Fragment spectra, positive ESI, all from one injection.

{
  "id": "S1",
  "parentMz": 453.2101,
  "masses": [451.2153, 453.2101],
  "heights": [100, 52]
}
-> The ion is C18H38KO10+. Another ion of the same compound would help confirm this. Some main peaks are unassigned, so the spectrum may be mixed. RT 156 s.

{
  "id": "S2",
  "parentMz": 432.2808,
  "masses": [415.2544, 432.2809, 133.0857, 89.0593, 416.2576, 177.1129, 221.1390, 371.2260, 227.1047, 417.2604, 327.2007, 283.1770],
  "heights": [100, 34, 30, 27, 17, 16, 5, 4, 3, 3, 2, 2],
  "label": ["C18H39O10+ (loss of NH3)", "C18H42NO10+ precursor", "", "C4H9O2+ from *CCOCCO", "", "", "C10H21O5+ from *CCOCCOCCOCCOCCO", "", "", "", "", ""]
}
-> [M+NH4]+ of C18H38O10, probably Nonaethylene glycol, OCCOCCOCCOCCOCCOCCOCCOCCOCCO. Estimated probability 0.87. RT 157 s.
Possible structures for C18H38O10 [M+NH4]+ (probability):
  0.87 Nonaethylene glycol, OCCOCCOCCOCCOCCOCCOCCOCCOCCO
  0.13 something else

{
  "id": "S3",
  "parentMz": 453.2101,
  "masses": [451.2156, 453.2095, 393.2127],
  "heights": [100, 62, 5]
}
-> The ion is C18H38KO10+. Another ion of the same compound would help confirm this. Some main peaks are unassigned, so the spectrum may be mixed. RT 157 s.

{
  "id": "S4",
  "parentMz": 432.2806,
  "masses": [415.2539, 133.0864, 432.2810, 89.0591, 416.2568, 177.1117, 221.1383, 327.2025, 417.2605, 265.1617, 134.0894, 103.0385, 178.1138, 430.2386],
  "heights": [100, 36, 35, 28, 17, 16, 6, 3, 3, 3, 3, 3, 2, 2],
  "label": ["C18H39O10+ (loss of NH3)", "", "C18H42NO10+ precursor", "C4H9O2+ from *CCOCCO", "", "", "C10H21O5+ from *CCOCCOCCOCCOCCO", "", "", "", "", "", "", ""]
}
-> [M+NH4]+ of C18H38O10, probably Nonaethylene glycol, OCCOCCOCCOCCOCCOCCOCCOCCOCCO. Class: Organooxygen compounds. Estimated probability 0.87. RT 159 s.
Possible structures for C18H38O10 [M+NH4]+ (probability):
  0.87 Nonaethylene glycol, OCCOCCOCCOCCOCCOCCOCCOCCOCCO
  0.13 something else

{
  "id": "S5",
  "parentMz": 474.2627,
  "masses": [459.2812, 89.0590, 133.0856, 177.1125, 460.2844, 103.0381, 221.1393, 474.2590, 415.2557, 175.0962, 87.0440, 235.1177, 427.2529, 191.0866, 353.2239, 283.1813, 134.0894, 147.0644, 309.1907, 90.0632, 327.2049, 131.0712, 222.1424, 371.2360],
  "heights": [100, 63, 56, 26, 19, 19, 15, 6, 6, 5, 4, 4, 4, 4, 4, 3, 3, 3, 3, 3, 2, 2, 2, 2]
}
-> Low-mass fragments fit 103.0381 C4H7O3+, 89.0590 C4H9O2+. RT 165 s.

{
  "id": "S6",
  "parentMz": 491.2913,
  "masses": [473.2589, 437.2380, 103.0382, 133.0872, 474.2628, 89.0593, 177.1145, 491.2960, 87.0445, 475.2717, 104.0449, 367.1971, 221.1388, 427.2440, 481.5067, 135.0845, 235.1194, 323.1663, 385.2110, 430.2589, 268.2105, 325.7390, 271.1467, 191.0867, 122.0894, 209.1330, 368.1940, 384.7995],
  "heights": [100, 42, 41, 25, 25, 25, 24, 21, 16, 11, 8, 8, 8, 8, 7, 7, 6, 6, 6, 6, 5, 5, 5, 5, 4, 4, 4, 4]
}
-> Tentative composition C28H44O5P+. The call may need more than this one scan. RT 166 s.

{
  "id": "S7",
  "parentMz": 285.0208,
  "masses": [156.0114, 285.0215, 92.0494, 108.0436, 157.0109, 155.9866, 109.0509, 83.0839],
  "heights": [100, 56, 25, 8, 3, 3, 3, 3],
  "label": ["C6H6NO2S+ from *S(=O)(=O)c1ccc(N)cc1", "C10H10ClN4O2S+ precursor", "C6H6N+ from *c1ccc(N)cc1", "C6H6NO+ (loss of C4H4ClN3OS)", "", "", "", ""]
}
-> [M+H]+ of C10H9ClN4O2S, probably Sulfachloropyridazine, Nc1ccc(S(=O)(=O)Nc2ccc(Cl)nn2)cc1. Class: Benzene and substituted derivatives. Estimated probability 0.90. RT 167 s.
Possible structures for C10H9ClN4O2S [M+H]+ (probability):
  0.90 Sulfachloropyridazine, Nc1ccc(S(=O)(=O)Nc2ccc(Cl)nn2)cc1
  0.04 Sulfaclozine, Nc1ccc(S(=O)(=O)Nc2cncc(Cl)n2)cc1
  0.06 something else

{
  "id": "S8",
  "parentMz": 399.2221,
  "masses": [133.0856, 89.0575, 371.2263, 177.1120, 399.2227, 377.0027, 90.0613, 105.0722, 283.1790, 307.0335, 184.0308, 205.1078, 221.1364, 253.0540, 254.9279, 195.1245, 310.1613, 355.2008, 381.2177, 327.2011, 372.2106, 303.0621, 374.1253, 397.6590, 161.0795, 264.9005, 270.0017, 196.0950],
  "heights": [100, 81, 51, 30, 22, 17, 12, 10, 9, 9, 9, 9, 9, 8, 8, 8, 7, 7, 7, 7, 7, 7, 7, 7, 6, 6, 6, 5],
  "label": ["", "", "C16H35O9+ (loss of CO)", "", "C17H35O10+ precursor", "", "", "", "", "", "", "C9H17O5+ (loss of C8H18O5)", "", "", "", "", "", "", "", "C14H31O8+ (loss of C3H4O2)", "", "", "", "", "C7H13O4+", "", "", ""]
}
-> C17H35O10+; most likely C17H34O10 as [M+H]+. No structure assigned. This scan alone may not settle the call. Estimated probability 0.81. RT 168 s.
Possible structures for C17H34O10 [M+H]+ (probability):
  0.35 O=C(O)CCOCCOCCOCCOCCOCCOCCOCCO
  0.04 COC(=O)COCCOCCOCCOCCOCCOCCOCCO
  0.61 something else

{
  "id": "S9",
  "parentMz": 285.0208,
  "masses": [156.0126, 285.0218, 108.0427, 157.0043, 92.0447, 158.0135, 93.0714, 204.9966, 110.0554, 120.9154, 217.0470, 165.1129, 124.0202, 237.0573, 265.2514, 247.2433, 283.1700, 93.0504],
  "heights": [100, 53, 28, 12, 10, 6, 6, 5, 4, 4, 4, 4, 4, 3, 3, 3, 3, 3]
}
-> The ion is C10H10ClN4O2S+. This scan alone may not settle the call. RT 169 s.

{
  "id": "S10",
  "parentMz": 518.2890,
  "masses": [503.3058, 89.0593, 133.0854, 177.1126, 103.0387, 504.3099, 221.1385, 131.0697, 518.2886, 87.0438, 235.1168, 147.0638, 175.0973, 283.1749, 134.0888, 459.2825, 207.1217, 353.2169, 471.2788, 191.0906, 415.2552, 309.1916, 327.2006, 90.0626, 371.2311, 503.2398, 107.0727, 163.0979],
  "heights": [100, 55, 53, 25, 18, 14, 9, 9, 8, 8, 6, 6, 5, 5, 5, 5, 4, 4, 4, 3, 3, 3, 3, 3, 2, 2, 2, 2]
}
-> Low-mass fragments fit 103.0387 C4H7O3+, 89.0593 C4H9O2+, 87.0438 C4H7O2+. RT 171 s.

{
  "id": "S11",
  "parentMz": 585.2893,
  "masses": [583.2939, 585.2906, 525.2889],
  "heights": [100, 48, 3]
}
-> Tentative composition C24H50KO13+. Another ion of the same compound would help confirm this. Some main peaks are unassigned, so the spectrum may be mixed. RT 174 s.

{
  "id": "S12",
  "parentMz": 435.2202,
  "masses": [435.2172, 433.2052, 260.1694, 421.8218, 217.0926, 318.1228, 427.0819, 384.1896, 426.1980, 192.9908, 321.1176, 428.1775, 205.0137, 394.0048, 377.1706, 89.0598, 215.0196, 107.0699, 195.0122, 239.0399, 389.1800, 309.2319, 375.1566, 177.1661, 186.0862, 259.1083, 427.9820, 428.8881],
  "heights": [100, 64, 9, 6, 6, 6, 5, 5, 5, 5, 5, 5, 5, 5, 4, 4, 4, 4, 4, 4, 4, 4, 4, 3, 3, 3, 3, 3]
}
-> Tentative composition C18H36NaO10+. Another ion of the same compound would help confirm this. RT 177 s.

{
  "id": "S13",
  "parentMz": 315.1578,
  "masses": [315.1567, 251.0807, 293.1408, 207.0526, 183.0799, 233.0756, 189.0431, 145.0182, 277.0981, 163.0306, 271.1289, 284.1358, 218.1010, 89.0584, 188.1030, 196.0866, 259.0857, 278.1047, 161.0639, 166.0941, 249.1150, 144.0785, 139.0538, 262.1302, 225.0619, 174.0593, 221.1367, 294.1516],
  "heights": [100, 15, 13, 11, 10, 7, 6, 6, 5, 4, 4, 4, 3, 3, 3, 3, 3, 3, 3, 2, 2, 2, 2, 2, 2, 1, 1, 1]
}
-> Tentative composition C19H23O4+. This scan alone may not settle the call. RT 178 s.

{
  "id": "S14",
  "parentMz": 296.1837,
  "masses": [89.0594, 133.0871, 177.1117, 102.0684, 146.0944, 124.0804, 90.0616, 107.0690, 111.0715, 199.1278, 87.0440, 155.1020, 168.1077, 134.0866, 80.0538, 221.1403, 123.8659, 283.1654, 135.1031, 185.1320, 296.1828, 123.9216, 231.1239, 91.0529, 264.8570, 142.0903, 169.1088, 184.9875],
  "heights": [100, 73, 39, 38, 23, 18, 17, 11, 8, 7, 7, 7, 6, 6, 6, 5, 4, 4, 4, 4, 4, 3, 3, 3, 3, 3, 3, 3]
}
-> Low-mass fragments fit 89.0594 C4H9O2+, 87.0440 C4H7O2+. RT 178 s.

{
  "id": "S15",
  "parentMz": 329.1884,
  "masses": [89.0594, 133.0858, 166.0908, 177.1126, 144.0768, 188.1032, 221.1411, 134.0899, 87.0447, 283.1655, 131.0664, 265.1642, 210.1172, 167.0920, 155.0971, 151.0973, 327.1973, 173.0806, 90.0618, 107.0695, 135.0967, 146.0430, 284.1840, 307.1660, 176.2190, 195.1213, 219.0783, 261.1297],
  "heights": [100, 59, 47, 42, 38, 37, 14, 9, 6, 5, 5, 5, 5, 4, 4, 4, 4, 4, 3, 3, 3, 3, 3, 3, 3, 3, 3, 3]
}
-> Low-mass fragments fit 89.0594 C4H9O2+, 87.0447 C4H7O2+. RT 182 s.

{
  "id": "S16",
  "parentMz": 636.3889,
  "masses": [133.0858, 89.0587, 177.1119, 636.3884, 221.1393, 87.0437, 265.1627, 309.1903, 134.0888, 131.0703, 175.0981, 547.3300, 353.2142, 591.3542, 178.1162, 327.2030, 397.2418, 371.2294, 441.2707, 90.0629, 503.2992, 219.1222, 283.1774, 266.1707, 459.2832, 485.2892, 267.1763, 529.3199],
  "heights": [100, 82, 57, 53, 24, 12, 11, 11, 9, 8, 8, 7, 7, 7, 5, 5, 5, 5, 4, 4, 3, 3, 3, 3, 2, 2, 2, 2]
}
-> Low-mass fragments fit 131.0703 C6H11O3+, 89.0587 C4H9O2+, 87.0437 C4H7O2+. RT 183 s.

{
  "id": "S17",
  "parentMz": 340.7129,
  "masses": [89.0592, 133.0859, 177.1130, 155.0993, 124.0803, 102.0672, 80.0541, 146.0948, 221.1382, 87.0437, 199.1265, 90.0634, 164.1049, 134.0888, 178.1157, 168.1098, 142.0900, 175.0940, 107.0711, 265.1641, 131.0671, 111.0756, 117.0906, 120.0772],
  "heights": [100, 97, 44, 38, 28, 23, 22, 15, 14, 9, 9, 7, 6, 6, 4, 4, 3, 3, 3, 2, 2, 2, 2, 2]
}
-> Low-mass fragments fit 89.0592 C4H9O2+, 87.0437 C4H7O2+. RT 186 s.

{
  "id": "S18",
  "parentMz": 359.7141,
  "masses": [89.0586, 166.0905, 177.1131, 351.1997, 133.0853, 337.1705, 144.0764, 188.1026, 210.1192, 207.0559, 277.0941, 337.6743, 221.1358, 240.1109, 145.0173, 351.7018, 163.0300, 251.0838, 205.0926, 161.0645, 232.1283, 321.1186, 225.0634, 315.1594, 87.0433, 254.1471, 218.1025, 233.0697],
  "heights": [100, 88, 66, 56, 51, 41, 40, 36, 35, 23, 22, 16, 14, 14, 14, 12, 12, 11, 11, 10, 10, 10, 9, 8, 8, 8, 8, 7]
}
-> Low-mass fragments fit 89.0586 C4H9O2+, 87.0433 C4H7O2+. RT 186 s.

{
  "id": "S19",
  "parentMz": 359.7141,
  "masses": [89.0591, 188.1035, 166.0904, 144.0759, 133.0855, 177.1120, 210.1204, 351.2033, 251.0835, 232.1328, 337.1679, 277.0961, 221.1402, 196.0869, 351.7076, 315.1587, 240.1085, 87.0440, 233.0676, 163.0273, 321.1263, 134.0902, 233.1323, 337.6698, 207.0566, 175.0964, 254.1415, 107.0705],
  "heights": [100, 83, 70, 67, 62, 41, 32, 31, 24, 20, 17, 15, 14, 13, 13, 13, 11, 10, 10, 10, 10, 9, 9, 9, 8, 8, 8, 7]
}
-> Low-mass fragments fit 144.0759 C5H10N3O2+, 107.0705 C4H11O3+, 89.0591 C4H9O2+, 87.0440 C4H7O2+. RT 187 s.

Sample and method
Species: Homo sapiens
Instrument: maXis impact HD
Sample: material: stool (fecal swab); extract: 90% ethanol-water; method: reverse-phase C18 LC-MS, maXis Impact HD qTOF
Study: American Gut Phase 1 - Metabolomics
